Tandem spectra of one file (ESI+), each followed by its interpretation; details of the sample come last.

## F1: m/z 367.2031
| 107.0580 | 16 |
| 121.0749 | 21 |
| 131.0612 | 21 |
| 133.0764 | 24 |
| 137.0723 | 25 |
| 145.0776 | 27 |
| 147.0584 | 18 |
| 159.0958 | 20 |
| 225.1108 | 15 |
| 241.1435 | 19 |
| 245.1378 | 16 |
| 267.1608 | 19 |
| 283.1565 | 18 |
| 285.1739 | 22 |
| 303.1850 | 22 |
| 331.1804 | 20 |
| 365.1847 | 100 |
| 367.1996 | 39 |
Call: Ion formula C22H27N2O3+; adduct and structure open. This scan alone may not settle the call. Eluted at 203 s.

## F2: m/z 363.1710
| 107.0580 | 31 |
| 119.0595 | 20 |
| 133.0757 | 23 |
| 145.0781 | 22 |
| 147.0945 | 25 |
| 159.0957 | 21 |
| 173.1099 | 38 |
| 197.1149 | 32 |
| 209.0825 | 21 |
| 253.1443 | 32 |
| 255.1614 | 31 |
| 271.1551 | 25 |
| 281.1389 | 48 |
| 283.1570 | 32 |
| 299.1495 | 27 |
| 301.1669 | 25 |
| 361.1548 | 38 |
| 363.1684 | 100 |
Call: Ion formula probably C22H23N2O3+. Eluted at 204 s.

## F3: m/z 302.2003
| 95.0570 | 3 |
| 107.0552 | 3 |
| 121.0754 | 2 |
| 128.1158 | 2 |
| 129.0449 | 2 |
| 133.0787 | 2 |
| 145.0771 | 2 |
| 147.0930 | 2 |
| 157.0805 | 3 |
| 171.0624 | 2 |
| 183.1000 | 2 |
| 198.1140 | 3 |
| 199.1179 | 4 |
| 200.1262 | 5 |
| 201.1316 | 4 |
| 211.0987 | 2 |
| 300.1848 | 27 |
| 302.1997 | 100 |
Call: Unassigned. Eluted at 204 s.

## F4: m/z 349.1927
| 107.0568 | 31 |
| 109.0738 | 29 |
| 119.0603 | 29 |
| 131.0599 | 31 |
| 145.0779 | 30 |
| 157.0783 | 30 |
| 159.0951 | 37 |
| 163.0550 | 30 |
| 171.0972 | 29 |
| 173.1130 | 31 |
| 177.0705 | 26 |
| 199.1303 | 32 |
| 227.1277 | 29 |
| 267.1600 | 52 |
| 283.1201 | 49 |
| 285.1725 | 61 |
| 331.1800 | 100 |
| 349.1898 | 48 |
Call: Low-mass fragments fit 131.0599 C8H7N2+, 119.0603 C7H7N2+. Eluted at 205 s.

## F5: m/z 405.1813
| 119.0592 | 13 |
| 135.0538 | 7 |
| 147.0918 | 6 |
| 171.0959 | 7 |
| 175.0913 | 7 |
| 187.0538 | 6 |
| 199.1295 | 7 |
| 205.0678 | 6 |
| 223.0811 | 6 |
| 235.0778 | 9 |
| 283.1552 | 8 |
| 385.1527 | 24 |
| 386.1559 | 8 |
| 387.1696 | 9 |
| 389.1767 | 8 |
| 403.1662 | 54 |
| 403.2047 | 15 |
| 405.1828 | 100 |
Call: Precursor loses H2O to 387.1696. Low-mass fragments fit 147.0918 C9H11N2+. Eluted at 206 s.

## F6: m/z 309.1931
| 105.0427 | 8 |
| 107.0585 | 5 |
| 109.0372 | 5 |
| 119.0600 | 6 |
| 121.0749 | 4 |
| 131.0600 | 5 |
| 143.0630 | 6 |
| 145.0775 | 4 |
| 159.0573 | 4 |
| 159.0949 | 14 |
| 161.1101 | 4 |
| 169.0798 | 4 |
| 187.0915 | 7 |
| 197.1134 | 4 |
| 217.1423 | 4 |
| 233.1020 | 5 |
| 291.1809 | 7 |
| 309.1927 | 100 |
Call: Precursor loses H2O to 291.1809. Low-mass fragments fit 131.0600 C8H7N2+, 119.0600 C7H7N2+. Eluted at 206 s.

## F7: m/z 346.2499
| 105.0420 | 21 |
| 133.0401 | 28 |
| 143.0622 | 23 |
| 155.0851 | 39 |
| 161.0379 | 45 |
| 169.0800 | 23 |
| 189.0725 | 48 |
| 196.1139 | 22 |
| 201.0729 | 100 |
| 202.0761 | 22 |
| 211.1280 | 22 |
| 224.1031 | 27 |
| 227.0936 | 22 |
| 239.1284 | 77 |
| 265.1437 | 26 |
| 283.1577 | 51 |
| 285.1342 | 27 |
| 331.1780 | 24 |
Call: Low-mass fragments fit 155.0851 C12H11+. Eluted at 208 s.

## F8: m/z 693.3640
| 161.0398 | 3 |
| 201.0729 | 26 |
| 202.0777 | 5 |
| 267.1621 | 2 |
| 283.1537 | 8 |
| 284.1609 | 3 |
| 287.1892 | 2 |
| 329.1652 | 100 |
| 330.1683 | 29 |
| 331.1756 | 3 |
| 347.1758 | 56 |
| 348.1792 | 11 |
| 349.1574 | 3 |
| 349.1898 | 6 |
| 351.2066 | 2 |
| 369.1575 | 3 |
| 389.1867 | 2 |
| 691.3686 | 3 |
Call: Ion formula probably C40H53O10+. Another ion of the same compound would help confirm this. Much of the strong signal is not assigned to this ion. Eluted at 215 s.

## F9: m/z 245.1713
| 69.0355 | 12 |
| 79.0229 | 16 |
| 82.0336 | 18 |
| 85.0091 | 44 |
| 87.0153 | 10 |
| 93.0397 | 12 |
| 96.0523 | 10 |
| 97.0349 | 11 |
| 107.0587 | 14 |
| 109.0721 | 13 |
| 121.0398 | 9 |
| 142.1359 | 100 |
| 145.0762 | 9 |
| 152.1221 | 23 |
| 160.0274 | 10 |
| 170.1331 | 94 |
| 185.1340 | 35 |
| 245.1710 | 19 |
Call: No confident match or formula. Eluted at 216 s.

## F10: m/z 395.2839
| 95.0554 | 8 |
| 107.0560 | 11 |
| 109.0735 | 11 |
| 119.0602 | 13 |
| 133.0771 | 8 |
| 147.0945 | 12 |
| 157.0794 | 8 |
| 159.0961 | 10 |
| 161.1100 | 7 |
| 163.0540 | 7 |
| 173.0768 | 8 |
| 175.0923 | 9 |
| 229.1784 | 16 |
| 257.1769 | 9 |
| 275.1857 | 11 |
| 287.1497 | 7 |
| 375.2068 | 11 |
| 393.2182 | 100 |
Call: Low-mass fragments fit 119.0602 C7H7N2+. Eluted at 217 s.

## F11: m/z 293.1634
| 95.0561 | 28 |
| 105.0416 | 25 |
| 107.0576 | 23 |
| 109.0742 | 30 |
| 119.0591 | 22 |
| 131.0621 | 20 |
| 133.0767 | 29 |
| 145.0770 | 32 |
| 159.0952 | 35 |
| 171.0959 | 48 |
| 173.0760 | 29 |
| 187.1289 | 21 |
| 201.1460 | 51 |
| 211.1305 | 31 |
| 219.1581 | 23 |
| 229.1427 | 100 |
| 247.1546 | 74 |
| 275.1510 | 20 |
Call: Precursor loses H2O to 275.1510. Eluted at 218 s.

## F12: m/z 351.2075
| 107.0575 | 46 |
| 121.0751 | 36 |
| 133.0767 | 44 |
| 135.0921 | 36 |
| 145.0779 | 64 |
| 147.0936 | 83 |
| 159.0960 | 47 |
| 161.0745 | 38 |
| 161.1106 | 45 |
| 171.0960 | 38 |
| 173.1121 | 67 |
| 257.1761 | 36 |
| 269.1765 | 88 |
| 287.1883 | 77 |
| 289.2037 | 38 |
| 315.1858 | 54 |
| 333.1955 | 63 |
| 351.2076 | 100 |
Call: Precursor loses H2O to 333.1955, 2 H2O to 315.1858. Low-mass fragments fit 135.0921 C8H11N2+. Eluted at 218 s.

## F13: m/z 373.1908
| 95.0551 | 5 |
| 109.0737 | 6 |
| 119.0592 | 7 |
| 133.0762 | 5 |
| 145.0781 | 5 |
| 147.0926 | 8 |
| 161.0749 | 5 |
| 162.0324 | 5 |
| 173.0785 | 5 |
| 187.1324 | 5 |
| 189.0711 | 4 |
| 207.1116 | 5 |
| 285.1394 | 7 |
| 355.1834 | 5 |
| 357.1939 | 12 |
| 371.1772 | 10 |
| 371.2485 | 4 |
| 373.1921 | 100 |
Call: Low-mass fragments fit 133.0762 C8H9N2+. Eluted at 224 s.

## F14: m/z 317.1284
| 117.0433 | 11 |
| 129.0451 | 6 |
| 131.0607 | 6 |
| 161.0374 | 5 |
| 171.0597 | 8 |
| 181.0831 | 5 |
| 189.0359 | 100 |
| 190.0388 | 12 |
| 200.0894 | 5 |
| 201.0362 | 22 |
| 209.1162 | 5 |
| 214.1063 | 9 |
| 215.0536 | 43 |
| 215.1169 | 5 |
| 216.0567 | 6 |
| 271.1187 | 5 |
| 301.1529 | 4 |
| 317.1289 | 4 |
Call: Low-mass fragments fit 131.0607 C8H7N2+, 129.0451 C8H5N2+. Eluted at 228 s.

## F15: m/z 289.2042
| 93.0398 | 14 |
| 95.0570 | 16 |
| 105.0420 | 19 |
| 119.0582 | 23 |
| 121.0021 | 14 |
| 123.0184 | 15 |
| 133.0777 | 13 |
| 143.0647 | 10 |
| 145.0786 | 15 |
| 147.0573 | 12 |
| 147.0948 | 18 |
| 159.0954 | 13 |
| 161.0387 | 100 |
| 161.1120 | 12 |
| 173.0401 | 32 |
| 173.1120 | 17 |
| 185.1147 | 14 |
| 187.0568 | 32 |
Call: No confident match or formula. Eluted at 230 s.

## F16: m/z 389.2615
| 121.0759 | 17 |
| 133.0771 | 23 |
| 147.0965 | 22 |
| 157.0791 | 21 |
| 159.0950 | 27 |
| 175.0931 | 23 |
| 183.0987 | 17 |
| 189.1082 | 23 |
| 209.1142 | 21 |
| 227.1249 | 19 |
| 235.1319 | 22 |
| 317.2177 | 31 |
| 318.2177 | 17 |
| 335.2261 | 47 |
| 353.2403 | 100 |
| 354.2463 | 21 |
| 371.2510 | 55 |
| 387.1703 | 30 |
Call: Precursor loses H2O to 371.2510, 2 H2O to 353.2403. Low-mass fragments fit 121.0759 C7H9N2+. Eluted at 231 s.

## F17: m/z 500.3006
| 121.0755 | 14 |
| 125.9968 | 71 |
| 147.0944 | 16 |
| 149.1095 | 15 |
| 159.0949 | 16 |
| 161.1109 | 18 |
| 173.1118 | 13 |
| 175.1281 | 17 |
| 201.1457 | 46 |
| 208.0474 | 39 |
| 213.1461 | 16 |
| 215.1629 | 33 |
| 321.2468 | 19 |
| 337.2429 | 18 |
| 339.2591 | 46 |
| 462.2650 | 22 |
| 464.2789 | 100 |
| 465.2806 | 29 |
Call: Precursor loses 2 H2O to 464.2789. Eluted at 234 s.

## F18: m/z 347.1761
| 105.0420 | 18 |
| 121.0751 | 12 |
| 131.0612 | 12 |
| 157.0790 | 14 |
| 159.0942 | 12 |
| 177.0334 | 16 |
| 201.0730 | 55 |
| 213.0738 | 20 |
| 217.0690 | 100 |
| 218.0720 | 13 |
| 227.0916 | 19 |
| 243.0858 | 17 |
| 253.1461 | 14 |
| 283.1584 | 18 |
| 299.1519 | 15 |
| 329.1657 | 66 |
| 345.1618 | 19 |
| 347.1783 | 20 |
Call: Precursor loses H2O to 329.1657, CH2O2 + H2O to 283.1584. Eluted at 236 s.

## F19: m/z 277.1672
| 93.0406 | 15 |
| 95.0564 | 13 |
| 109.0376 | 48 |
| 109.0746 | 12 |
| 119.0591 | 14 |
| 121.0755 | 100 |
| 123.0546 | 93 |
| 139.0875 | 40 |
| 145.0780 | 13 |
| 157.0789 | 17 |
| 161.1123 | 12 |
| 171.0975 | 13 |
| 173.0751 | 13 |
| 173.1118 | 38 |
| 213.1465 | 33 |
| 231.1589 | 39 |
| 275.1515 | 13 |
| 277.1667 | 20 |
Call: Unassigned. Eluted at 238 s.

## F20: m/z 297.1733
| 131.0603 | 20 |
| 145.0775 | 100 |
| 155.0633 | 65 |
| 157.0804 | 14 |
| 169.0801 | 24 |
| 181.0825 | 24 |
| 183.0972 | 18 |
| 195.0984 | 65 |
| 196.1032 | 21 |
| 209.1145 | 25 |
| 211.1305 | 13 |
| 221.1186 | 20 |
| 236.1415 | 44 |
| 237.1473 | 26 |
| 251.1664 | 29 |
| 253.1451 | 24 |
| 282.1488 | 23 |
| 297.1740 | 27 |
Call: Precursor loses CH2O2 to 251.1664. Eluted at 238 s.

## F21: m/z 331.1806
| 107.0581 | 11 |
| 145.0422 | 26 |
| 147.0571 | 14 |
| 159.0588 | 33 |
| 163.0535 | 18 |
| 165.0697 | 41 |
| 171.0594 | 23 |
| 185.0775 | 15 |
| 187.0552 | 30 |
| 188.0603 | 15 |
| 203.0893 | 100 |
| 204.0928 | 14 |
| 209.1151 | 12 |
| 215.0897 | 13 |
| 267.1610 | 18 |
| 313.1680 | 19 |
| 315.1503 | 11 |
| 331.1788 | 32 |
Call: Candidate ion formulas, none certain: C14H27N4O3S+ (46% of fragment height). Eluted at 243 s.

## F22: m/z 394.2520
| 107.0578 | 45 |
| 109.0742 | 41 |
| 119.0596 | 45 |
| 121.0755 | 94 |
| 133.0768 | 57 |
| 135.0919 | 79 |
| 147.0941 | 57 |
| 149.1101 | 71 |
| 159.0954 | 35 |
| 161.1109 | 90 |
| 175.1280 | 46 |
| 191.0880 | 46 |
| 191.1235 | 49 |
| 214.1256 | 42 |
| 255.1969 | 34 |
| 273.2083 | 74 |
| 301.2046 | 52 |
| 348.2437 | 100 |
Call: Low-mass fragments fit 135.0919 C8H11N2+. Eluted at 253 s.

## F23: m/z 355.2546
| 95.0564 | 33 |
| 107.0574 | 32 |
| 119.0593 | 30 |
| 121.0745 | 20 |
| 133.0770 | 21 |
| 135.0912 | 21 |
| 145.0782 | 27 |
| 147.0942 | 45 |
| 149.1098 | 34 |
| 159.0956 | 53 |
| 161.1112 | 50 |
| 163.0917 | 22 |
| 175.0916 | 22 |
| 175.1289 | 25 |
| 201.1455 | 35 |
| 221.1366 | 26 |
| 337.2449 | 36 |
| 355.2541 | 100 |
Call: Low-mass fragments fit 135.0912 C8H11N2+. Eluted at 254 s.

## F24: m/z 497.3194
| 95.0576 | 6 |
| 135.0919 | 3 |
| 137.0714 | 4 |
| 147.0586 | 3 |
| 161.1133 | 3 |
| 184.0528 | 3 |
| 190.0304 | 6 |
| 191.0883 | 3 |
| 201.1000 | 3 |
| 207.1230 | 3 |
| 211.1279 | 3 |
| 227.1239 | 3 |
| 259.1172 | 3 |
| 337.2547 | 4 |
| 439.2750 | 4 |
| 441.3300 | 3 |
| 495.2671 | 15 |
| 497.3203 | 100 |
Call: Low-mass fragments fit 137.0714 C7H9N2O+, 135.0919 C8H11N2+. Eluted at 254 s.

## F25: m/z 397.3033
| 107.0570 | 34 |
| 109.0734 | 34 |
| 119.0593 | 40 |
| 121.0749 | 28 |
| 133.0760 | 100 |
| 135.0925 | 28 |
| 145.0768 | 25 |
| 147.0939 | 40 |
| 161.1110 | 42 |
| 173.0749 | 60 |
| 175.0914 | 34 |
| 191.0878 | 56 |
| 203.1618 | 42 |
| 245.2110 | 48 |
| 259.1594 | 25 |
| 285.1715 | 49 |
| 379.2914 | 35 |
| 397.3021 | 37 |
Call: Precursor loses H2O to 379.2914. Low-mass fragments fit 133.0760 C8H9N2+. Eluted at 255 s.

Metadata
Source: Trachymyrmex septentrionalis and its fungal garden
Mass spectrometer: impact HD
Extract: dichloromethane:methanol 2:1
Chamber: top
Latitude and longitude as deposited: 39.71 N, 74.66 W
Material: fungus garden
Project: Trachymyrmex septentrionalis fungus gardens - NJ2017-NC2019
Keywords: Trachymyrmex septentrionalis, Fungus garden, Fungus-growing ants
